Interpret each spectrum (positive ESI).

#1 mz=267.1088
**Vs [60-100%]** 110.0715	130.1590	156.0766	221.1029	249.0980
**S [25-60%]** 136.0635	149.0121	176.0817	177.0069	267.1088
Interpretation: Composition C11H15N4O4+; not identified further. Likely class: Carboxylic acids and derivatives. Observed at 0.4 min.
Assigned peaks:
m/z 110.0715 C5H8N3+
m/z 156.0766 C6H10N3O2+
m/z 176.0817 C9H10N3O+ (C2H5NO3 lost)
m/z 221.1029 C10H13N4O2+ (CH2O2 lost)
m/z 249.0980 C11H13N4O3+ (H2O lost)
m/z 267.1088 C11H15N4O4+ (precursor)

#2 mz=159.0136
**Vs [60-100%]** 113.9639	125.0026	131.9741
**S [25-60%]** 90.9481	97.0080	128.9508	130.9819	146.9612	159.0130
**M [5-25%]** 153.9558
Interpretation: Likely inorganic or metal-containing ion. Observed at 0.4 min.

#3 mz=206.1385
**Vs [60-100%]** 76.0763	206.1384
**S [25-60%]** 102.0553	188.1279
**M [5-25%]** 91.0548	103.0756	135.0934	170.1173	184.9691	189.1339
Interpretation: [M+H]+ of C9H19NO4, probably Dexpanthenol, CC(C)(CO)C(O)C(=O)NCCCO. Likely class: Fatty Acyls. Observed at 0.7 min.
Structure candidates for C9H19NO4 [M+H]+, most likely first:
82% Dexpanthenol, CC(C)(CO)C(O)C(=O)NCCCO
18% none of these
Assigned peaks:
m/z 76.0763 C3H10NO+
m/z 91.0548 C7H7+
m/z 102.0553 C4H8NO2+ from *C(=O)NCCCO
m/z 103.0756 C5H11O2+ from *C(O)C(C)(C)CO
m/z 170.1173 C9H16NO2+ (2 H2O lost)
m/z 188.1279 C9H18NO3+ (H2O lost)
m/z 206.1384 C9H20NO4+ (precursor)

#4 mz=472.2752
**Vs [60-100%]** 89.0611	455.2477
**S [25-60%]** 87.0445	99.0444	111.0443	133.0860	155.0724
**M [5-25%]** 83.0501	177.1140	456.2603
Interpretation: Composition C20H42NO11+; not identified further. A better scan would help confirm this. Observed at 2.2 min.
Assigned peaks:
m/z 83.0501 C5H7O+
m/z 87.0445 C4H7O2+
m/z 89.0611 C4H9O2+
m/z 99.0444 C5H7O2+
m/z 111.0443 C6H7O2+
m/z 177.1140 C8H17O4+
m/z 455.2477 C20H39O11+ (NH3 lost)

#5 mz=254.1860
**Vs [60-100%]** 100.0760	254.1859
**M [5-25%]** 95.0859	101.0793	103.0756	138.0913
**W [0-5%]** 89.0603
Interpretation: Tentative composition C13H24N3O2+. Observed at 4.0 min.
Assigned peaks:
m/z 95.0859 C7H11+
m/z 100.0760 C5H10NO+
m/z 103.0756 C5H11O2+
m/z 138.0913 C8H12NO+
m/z 254.1859 C13H24N3O2+ (precursor)

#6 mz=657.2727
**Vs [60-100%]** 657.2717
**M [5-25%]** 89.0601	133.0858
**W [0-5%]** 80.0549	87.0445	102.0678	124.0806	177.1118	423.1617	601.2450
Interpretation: C29H46NaO15+; most likely C29H46O15 as [M+Na]+. No structure assigned. Another ion of the same compound would help confirm this. Observed at 4.4 min.
Assigned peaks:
m/z 87.0445 C4H7O2+
m/z 89.0601 C4H9O2+
m/z 177.1118 C8H17O4+
m/z 657.2717 C29H46NaO15+ (precursor)

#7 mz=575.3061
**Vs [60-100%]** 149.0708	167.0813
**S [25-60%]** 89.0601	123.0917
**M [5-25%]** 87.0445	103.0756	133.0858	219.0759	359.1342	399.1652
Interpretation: C29H43N4O8+; most likely C29H42N4O8 as [M+H]+. No structure assigned. Observed at 4.5 min.
Assigned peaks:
m/z 87.0445 C4H7O2+
m/z 103.0756 C5H11O2+
m/z 123.0917 C7H11N2+
m/z 149.0708 C8H9N2O+
m/z 167.0813 C8H11N2O2+
m/z 219.0759 C11H11N2O3+
m/z 359.1342 C17H19N4O5+
m/z 399.1652 C20H23N4O5+

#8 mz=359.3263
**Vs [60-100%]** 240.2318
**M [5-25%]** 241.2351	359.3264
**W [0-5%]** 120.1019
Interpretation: [M]+ of C20H43N2O3; probably CCCCCCCCCCCC(=O)NCCC[N+](C)(C)CC(O)CO or a near isomer. Likely class: Fatty Acyls. Observed at 4.5 min.
Structure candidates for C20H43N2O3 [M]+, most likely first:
74% CCCCCCCCCCCC(=O)NCCC[N+](C)(C)CC(O)CO
26% none of these
Assigned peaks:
m/z 240.2318 C15H30NO+
m/z 359.3264 C20H43N2O3+ (precursor)

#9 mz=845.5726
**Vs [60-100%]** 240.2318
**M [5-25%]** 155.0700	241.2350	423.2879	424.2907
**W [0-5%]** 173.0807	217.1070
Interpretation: Tentative composition C40H85N4O10S2+. Observed at 4.7 min.
Structure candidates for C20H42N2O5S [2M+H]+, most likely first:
30% CCCCCCCCCCCC(=O)NCCC[N+](C)(C)CC(O)CS(=O)(=O)[O-]
70% none of these
Assigned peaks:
m/z 240.2318 C15H30NO+

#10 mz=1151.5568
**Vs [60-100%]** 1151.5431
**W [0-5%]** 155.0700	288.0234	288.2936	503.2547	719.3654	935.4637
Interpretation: Tentative composition C52H88NaO26+. Another ion of the same compound would help confirm this. Observed at 5.5 min.

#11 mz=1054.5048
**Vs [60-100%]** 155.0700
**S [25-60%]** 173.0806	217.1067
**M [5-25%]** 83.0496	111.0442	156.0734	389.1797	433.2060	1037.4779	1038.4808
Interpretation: Tentative composition C48H80NO24+. Observed at 6.0 min.
Assigned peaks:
m/z 83.0496 C5H7O+
m/z 111.0442 C6H7O2+
m/z 173.0806 C8H13O4+
m/z 217.1067 C10H17O5+
m/z 1037.4779 C48H77O24+ (NH3 lost)
m/z 1038.4808 C47H76NO24+ (CH4 lost)

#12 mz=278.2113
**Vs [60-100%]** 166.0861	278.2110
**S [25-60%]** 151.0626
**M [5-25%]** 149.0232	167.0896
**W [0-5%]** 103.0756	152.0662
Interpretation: [M+H]+ of C17H27NO2, probably 2-Ethylhexyl 4-(dimethylamino)benzoate, CCCCC(CC)COC(=O)c1ccc(N(C)C)cc1. Likely class: Benzene and substituted derivatives. Observed at 7.7 min.
Structure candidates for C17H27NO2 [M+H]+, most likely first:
82% 2-Ethylhexyl 4-(dimethylamino)benzoate, CCCCC(CC)COC(=O)c1ccc(N(C)C)cc1
8% octyl 4-(dimethylamino)benzoate, CCCCCCCCOC(=O)c1ccc(N(C)C)cc1
10% none of these
Assigned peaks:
m/z 166.0861 C9H12NO2+ from *OC(=O)c1ccc(N(C)C)cc1
m/z 278.2110 C17H28NO2+ (precursor)

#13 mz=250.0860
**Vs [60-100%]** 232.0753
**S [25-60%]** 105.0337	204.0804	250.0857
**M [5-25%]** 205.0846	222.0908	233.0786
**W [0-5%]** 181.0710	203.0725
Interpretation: [M+H]+ of C16H11NO2; best candidate, uncertain: 2-Cyano-3,3-diphenylacrylic acid, N#CC(C(=O)O)=C(c1ccccc1)c1ccccc1. Observed at 7.8 min.
Structure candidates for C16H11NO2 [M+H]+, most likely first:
67% 2-Cyano-3,3-diphenylacrylic acid, N#CC(C(=O)O)=C(c1ccccc1)c1ccccc1
33% none of these
Assigned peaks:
m/z 105.0337 C7H5O+
m/z 204.0804 C15H10N+ (CH2O2 lost)
m/z 222.0908 C15H12NO+ (CO lost)
m/z 232.0753 C16H10NO+ (H2O lost)
m/z 250.0857 C16H12NO2+ (precursor)

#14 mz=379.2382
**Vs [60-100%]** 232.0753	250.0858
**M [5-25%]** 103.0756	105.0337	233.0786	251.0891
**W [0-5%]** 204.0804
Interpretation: [M+NH4]+ of C24H27NO2, probably Octocrylene, CCCCC(CC)COC(=O)C(C#N)=C(c1ccccc1)c1ccccc1. Much of the strong signal is not assigned to this ion. Observed at 7.8 min.

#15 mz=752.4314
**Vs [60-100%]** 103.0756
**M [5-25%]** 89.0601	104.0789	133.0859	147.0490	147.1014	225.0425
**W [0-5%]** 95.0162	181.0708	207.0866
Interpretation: Tentative composition C32H66NO18+. Observed at 8.4 min.
Assigned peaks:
m/z 89.0601 C4H9O2+
m/z 103.0756 C5H11O2+
m/z 147.1014 C7H15O3+

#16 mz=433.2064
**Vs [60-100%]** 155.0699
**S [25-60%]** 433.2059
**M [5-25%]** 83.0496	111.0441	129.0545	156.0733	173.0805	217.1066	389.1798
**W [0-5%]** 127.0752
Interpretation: [M+H]+ of C20H32O10; best candidate, uncertain: 1,4,7,14,17,20-hexaoxacyclohexacosane-8,13,21,26-tetrone, O=C1CCCCC(=O)OCCOCCOC(=O)CCCCC(=O)OCCOCCO1. Likely class: Carboxylic acids and derivatives. Observed at 12.0 min.
Structure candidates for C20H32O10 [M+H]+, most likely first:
67% 1,4,7,14,17,20-hexaoxacyclohexacosane-8,13,21,26-tetrone, O=C1CCCCC(=O)OCCOCCOC(=O)CCCCC(=O)OCCOCCO1
33% none of these
Assigned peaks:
m/z 83.0496 C5H7O+
m/z 111.0441 C6H7O2+
m/z 127.0752 C7H11O2+
m/z 129.0545 C6H9O3+
m/z 173.0805 C8H13O4+
m/z 217.1066 C10H17O5+
m/z 389.1798 C18H29O9+ (C2H4O lost)
m/z 433.2059 C20H33O10+ (precursor)

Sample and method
Organism: Homo sapiens
Mass spectrometer: Q Exactive
Study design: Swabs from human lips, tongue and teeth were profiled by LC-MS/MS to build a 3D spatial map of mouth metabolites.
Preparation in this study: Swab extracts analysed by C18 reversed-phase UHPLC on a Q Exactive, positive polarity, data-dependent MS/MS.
Method: C18 RP-UHPLC, Q Exactive, positive mode
Material: mouth swab
Title: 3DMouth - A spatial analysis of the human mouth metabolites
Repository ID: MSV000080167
